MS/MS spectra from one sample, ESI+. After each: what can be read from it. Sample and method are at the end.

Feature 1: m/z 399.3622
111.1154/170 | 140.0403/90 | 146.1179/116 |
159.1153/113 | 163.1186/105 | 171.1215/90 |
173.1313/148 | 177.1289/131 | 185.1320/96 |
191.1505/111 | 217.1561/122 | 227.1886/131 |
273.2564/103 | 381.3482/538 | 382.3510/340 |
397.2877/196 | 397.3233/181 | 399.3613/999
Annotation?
Best ion formula, uncertain: C28H47O+. This scan alone may not settle the call. Retention 9.7 min.

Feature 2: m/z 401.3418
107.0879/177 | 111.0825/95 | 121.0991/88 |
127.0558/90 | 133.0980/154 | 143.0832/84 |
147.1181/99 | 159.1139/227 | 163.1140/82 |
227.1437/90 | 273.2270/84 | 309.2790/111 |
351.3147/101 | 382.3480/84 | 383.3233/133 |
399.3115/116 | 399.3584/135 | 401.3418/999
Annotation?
Best ion formula, uncertain: C27H45O2+. Retention 9.7 min.

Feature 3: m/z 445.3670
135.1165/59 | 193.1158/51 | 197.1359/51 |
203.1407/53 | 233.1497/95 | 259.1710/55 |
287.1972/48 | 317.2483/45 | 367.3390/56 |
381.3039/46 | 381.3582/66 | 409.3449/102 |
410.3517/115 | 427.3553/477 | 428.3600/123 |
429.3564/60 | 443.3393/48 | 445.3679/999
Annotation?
Best ion formula, uncertain: C29H49O3+. (p = 0.83). Retention 9.4 min.
Peak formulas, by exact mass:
135.1165 C10H15+
203.1407 C14H19O+
259.1710 C17H23O2+
287.1972 C19H27O2+
317.2483 C21H33O2+
367.3390 C27H43+ (loss of C2H6O3)
409.3449 C29H45O+ (loss of 2 H2O)
427.3553 C29H47O2+ (loss of H2O)
445.3679 C29H49O3+ (precursor)
Possible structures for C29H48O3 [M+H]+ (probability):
0.09 23-methylergosta-7, 22-diene-3beta, 5alpha, 6beta-triol, CC(=CC(C)C1CCC2C3=CC(O)C4(O)CC(O)CCC4(C)C3CCC21C)C(C)C(C)C
0.04 CCC(CCC(C)C1CCC2=C3C(O)C4OC45CC(O)CCC5(C)C3CCC21C)C(C)C
0.04 globosterol, CC(C)C(C)CC=CC(C)C1CCC2C3=CC(O)C4(O)CC(O)CCC4(C)C3CCC21C
0.83 other

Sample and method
Source: Cyanobacteria
Instrument: maXis
Preparation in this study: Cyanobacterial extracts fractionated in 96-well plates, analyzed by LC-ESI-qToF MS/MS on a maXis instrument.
This injection: method: LC-ESI-qToF MS/MS, maXis
Study: Cyanobacteria
